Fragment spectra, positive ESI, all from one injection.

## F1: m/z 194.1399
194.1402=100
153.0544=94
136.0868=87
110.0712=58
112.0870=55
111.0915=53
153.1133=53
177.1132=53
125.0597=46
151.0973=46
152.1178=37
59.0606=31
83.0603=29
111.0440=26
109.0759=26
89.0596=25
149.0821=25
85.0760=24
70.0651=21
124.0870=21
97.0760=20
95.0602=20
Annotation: Best ion formula, uncertain: C9H16N5+. Confidence 0.88. It comes off at 11.5 min.
Assigned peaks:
194.1402 = C9H16N5+ precursor
153.1133 = C7H13N4+ loss of C2H3N
152.1178 = C8H14N3+ loss of CH2N2
151.0973 = C7H11N4+ loss of C2H5N
149.0821 = C7H9N4+ loss of C2H7N
136.0868 = C7H10N3+ loss of C2H6N2
124.0870 = C6H10N3+ loss of C3H6N2
112.0870 = C5H10N3+ loss of C4H6N2
111.0915 = C6H11N2+ loss of C3H5N3
110.0712 = C5H8N3+ loss of C4H8N2
109.0759 = C6H9N2+ loss of C3H7N3
97.0760 = C5H9N2+ loss of C4H7N3
95.0602 = C5H7N2+ loss of C4H9N3
85.0760 = C4H9N2+
83.0603 = C4H7N2+
70.0651 = C4H8N+
59.0606 = C2H7N2+

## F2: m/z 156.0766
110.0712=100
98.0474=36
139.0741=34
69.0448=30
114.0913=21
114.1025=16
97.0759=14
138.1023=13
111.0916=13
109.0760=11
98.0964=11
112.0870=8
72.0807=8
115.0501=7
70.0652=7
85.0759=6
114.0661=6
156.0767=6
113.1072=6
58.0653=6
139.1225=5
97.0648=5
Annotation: Likely histidine, NC(Cc1c[nH]cn1)C(=O)O (C6H9N3O2, [M+H]+). Confidence 0.76. It comes off at 11.5 min.
Possible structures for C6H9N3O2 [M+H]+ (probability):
histidine, NC(Cc1c[nH]cn1)C(=O)O, p=76%
none of these, p=24%
Assigned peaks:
156.0767 = C6H10N3O2+ precursor
139.0741 = C6H9N3O+•
115.0501 = C4H7N2O2+ loss of C2H3N
114.0661 = C4H8N3O+ loss of C2H2O
112.0870 = C5H10N3+ loss of CO2
110.0712 = C5H8N3+ histidine immonium
97.0759 = C5H9N2+ loss of CHNO2
85.0759 = C4H9N2+ loss of C2HNO2
72.0807 = C4H10N+ loss of C2N2O2
70.0652 = C4H8N+ loss of C2H2N2O2
69.0448 = C3H5N2+ loss of C3H5NO2
58.0653 = C3H8N+ loss of C3H2N2O2

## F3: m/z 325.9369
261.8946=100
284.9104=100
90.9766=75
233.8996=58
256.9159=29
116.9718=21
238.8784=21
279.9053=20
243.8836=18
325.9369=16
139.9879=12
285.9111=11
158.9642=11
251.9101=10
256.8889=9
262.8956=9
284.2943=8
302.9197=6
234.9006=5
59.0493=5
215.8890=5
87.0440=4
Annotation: Reads as inorganic or metal-containing ion. Confidence 0.80. It comes off at 11.5 min.

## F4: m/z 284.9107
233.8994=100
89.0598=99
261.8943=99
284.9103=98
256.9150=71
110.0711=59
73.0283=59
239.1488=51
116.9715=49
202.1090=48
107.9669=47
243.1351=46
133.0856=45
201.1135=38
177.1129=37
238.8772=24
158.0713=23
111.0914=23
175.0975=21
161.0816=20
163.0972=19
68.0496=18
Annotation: Reads as inorganic or metal-containing ion. A better scan would help confirm this. Confidence 0.78. It comes off at 11.5 min.

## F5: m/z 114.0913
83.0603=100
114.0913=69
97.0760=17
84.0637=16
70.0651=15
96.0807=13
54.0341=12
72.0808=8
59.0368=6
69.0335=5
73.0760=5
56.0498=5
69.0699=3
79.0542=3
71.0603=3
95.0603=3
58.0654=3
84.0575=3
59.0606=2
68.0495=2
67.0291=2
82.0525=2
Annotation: Ion C6H12NO+, likely [M+H]+ of C6H11NO; structure open. Much of the strong signal is not assigned to this ion. It comes off at 11.6 min.

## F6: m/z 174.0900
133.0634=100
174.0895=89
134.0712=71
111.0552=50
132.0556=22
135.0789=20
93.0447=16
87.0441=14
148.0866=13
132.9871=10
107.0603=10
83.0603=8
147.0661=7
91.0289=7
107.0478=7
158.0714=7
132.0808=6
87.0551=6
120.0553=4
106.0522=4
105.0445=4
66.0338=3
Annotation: By mass alone: 158.0714 C9H8N3+, 147.0661 C7H7N4+, 134.0712 C7H8N3+, 132.0808 C9H10N+, 132.0556 C7H6N3+, 107.0603 C6H7N2+. It comes off at 11.6 min.

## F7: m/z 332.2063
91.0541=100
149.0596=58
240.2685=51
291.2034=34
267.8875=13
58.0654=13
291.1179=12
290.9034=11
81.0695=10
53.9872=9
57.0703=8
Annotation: Best ion formula, uncertain: C16H30NO6+. The call may need more than this one scan. Confidence 0.76. It comes off at 11.6 min.
Assigned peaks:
149.0596 = C9H9O2+
91.0541 = C7H7+
81.0695 = C6H9+
58.0654 = C3H8N+
57.0703 = C4H9+

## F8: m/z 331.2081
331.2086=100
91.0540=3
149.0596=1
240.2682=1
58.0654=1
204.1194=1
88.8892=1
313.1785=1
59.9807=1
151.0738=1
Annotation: By mass alone: 91.0540 C7H7+, 58.0654 C3H8N+. Often a marker: 91.0540 (benzyl or tropylium); isomers are possible. It comes off at 11.7 min.

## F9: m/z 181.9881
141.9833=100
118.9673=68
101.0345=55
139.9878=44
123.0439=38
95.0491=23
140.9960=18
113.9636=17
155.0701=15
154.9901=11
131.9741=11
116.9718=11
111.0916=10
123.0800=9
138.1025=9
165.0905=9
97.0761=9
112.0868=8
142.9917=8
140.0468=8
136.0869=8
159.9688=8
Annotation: Unassigned. It comes off at 11.7 min.

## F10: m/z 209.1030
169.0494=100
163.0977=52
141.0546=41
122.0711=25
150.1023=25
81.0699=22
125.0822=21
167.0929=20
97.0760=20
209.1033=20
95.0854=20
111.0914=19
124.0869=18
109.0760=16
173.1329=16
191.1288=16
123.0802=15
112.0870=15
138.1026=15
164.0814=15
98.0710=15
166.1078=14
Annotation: Best ion formula, uncertain: C9H13N4O2+. A better scan would help confirm this. Confidence 0.76. It comes off at 11.7 min.
Assigned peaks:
209.1033 = C9H13N4O2+ precursor
167.0929 = C7H11N4O+ loss of C2H2O
164.0814 = C8H10N3O+ loss of CH3NO
163.0977 = C8H11N4+ loss of CH2O2
150.1023 = C8H12N3+ loss of CHNO2
138.1026 = C7H12N3+ loss of C2HNO2
125.0822 = C5H9N4+ loss of C4H4O2
124.0869 = C6H10N3+ loss of C3H3NO2
122.0711 = C6H8N3+ loss of C3H5NO2
112.0870 = C5H10N3+ loss of C4H3NO2
111.0914 = C6H11N2+ loss of C3H2N2O2
109.0760 = C6H9N2+
98.0710 = C4H8N3+
97.0760 = C5H9N2+
95.0854 = C7H11+
81.0699 = C6H9+

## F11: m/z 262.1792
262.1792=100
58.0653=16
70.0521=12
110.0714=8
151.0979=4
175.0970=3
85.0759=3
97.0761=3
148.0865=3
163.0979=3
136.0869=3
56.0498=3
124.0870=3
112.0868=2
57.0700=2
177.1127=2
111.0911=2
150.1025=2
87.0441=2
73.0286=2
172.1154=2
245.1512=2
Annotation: By mass alone: 163.0979 C8H11N4+, 151.0979 C7H11N4+, 112.0868 C5H10N3+, 111.0911 C6H11N2+, 97.0761 C5H9N2+, 87.0441 C4H7O2+, 85.0759 C4H9N2+, 73.0286 C3H5O2+, 58.0653 C3H8N+, 57.0700 C4H9+, 56.0498 C3H6N+. It comes off at 11.7 min.

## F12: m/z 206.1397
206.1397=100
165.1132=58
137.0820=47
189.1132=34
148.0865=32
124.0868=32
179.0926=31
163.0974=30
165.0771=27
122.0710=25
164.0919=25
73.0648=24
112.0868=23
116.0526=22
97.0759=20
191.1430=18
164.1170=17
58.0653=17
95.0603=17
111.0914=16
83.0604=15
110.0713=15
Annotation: Best ion formula, uncertain: C10H16N5+. Confidence 0.88. It comes off at 11.7 min.
Assigned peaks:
206.1397 = C10H16N5+ precursor
189.1132 = C10H13N4+ loss of NH3
165.1132 = C8H13N4+ loss of C2H3N
164.0919 = C7H10N5+ loss of C3H6
163.0974 = C8H11N4+ loss of C2H5N
148.0865 = C8H10N3+ loss of C2H6N2
137.0820 = C6H9N4+ loss of C4H7N
124.0868 = C6H10N3+ loss of C4H6N2
122.0710 = C6H8N3+ loss of C4H8N2
112.0868 = C5H10N3+ loss of C5H6N2
111.0914 = C6H11N2+ loss of C4H5N3
110.0713 = C5H8N3+ loss of C5H8N2
97.0759 = C5H9N2+
95.0603 = C5H7N2+
83.0604 = C4H7N2+
58.0653 = C3H8N+

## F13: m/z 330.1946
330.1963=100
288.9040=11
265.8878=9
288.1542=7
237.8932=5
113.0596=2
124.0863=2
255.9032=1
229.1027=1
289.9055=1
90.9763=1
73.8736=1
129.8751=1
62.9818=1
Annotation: By mass alone: 124.0863 C6H10N3+, 113.0596 C6H9O2+. It comes off at 11.8 min.

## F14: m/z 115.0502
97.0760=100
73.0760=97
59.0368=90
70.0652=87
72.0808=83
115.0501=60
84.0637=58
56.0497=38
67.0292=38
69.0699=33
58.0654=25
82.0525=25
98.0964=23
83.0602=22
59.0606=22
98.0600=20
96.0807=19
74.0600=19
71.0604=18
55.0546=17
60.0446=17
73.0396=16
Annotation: Best ion formula, uncertain: C4H7N2O2+. The call may need more than this one scan. It comes off at 11.8 min.

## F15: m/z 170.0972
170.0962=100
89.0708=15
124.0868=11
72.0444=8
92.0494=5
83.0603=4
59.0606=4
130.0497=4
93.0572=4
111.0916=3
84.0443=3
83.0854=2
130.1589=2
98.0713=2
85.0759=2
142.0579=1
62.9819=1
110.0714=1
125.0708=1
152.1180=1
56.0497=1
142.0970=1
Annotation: Mass differences fit C6H6 to 92.0494. By mass alone: 92.0494 C6H6N+. It comes off at 11.8 min.

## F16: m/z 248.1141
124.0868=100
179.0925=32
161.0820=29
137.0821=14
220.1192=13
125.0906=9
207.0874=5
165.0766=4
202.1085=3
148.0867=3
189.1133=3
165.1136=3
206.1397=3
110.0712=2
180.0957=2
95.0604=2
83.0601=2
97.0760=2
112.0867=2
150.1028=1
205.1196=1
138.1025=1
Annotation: Best ion formula, uncertain: C11H14N5O2+. Confidence 0.61. It comes off at 11.9 min.
Assigned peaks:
220.1192 = C10H14N5O+ loss of CO
207.0874 = C9H11N4O2+ loss of C2H3N
179.0925 = C8H11N4O+ loss of C3H3NO
161.0820 = C8H9N4+ loss of C3H5NO2
137.0821 = C6H9N4+
124.0868 = C6H10N3+

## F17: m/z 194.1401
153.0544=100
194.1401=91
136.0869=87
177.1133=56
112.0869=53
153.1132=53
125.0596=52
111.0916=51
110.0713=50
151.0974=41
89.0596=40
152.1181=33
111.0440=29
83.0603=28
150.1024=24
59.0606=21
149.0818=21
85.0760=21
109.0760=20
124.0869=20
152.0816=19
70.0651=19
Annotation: Best ion formula, uncertain: C9H16N5+. Confidence 0.88. It comes off at 11.9 min.
Assigned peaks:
194.1401 = C9H16N5+ precursor
153.1132 = C7H13N4+ loss of C2H3N
152.1181 = C8H14N3+ loss of CH2N2
151.0974 = C7H11N4+ loss of C2H5N
150.1024 = C8H12N3+ loss of CH4N2
149.0818 = C7H9N4+ loss of C2H7N
136.0869 = C7H10N3+ loss of C2H6N2
124.0869 = C6H10N3+ loss of C3H6N2
112.0869 = C5H10N3+ loss of C4H6N2
111.0916 = C6H11N2+ loss of C3H5N3
110.0713 = C5H8N3+ loss of C4H8N2
109.0760 = C6H9N2+ loss of C3H7N3
85.0760 = C4H9N2+
83.0603 = C4H7N2+
70.0651 = C4H8N+
59.0606 = C2H7N2+

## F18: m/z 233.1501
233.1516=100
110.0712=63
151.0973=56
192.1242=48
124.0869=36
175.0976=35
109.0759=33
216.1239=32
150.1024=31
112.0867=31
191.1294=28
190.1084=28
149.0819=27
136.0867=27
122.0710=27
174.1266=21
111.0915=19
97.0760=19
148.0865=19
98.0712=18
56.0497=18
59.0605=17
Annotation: Best ion formula, uncertain: C11H17N6+. Another ion of the same compound would help confirm this. Confidence 0.89. It comes off at 11.9 min.
Assigned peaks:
233.1516 = C11H17N6+ precursor
216.1239 = C11H14N5+ loss of NH3
192.1242 = C9H14N5+ loss of C2H3N
191.1294 = C10H15N4+ loss of CH2N2
190.1084 = C9H12N5+ loss of C2H5N
175.0976 = C9H11N4+ loss of C2H6N2
151.0973 = C7H11N4+ loss of C4H6N2
150.1024 = C8H12N3+ loss of C3H5N3
149.0819 = C7H9N4+ loss of C4H8N2
148.0865 = C8H10N3+ loss of C3H7N3
136.0867 = C7H10N3+ loss of C4H7N3
124.0869 = C6H10N3+
122.0710 = C6H8N3+
112.0867 = C5H10N3+
111.0915 = C6H11N2+
110.0712 = C5H8N3+
109.0759 = C6H9N2+
98.0712 = C4H8N3+
97.0760 = C5H9N2+
59.0605 = C2H7N2+
56.0497 = C3H6N+

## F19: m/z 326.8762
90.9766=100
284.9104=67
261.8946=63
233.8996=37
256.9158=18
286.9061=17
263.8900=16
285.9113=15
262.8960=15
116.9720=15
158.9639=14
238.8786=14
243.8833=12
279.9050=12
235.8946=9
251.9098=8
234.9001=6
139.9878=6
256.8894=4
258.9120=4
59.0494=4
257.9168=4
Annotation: Reads as inorganic or metal-containing ion. Confidence 0.80. It comes off at 11.9 min.

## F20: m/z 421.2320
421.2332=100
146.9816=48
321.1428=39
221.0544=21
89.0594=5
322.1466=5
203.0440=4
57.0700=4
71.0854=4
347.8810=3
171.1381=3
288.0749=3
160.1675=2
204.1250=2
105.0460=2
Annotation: Likely Tri(butoxyethyl)phosphate, CCCCOCCOP(=O)(OCCOCCCC)OCCOCCCC (C18H39O7P, [M+Na]+). Class: Organic phosphoric acids and derivatives. Confidence 0.88. It comes off at 11.9 min.
Possible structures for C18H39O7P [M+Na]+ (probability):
Tri(butoxyethyl)phosphate, CCCCOCCOP(=O)(OCCOCCCC)OCCOCCCC, p=88%
none of these, p=12%
Assigned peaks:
421.2332 = C18H39NaO7P+ precursor
321.1428 = C12H27NaO6P+
221.0544 = C6H15NaO5P+
203.0440 = C6H13NaO4P+
171.1381 = C10H19O2+
146.9816 = C2H5NaO4P+
89.0594 = C4H9O2+
71.0854 = C5H11+
57.0700 = C4H9+ (piece *CCCC)

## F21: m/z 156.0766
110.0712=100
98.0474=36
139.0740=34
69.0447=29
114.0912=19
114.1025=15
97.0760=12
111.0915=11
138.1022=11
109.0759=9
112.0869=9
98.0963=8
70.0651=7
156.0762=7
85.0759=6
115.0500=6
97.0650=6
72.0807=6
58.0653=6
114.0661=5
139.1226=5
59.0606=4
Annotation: Likely histidine, NC(Cc1c[nH]cn1)C(=O)O (C6H9N3O2, [M+H]+). Confidence 0.76. It comes off at 11.9 min.
Possible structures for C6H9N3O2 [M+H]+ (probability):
histidine, NC(Cc1c[nH]cn1)C(=O)O, p=76%
none of these, p=24%
Assigned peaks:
156.0762 = C6H10N3O2+ precursor
139.0740 = C6H9N3O+•
115.0500 = C4H7N2O2+ loss of C2H3N
114.0661 = C4H8N3O+ loss of C2H2O
112.0869 = C5H10N3+ loss of CO2
110.0712 = C5H8N3+ histidine immonium
97.0760 = C5H9N2+ loss of CHNO2
85.0759 = C4H9N2+ loss of C2HNO2
72.0807 = C4H10N+ loss of C2N2O2
70.0651 = C4H8N+ loss of C2H2N2O2
69.0447 = C3H5N2+ loss of C3H5NO2
59.0606 = C2H7N2+ loss of C4H3NO2
58.0653 = C3H8N+ loss of C3H2N2O2

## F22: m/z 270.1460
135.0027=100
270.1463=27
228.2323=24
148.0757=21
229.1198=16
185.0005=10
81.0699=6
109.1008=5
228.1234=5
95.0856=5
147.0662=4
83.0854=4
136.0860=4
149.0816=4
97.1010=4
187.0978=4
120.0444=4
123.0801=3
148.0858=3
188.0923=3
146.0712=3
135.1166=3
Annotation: By mass alone: 109.1008 C8H13+, 81.0699 C6H9+. It comes off at 11.9 min.

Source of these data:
Source given for the study: built environment
Instrument: Q Exactive
Preparation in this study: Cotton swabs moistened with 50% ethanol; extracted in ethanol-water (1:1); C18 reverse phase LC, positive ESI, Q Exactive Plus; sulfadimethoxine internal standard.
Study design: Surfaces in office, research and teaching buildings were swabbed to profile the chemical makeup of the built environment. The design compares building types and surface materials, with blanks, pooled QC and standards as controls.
Material: linoleum surface swab
Surface location: floor_addIfOfficeOrLab
Setting: office building
Method: C18 positive ESI Q Exactive Plus
Extract: 50% ethanol
Project: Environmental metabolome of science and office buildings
Tags: built environment
MassIVE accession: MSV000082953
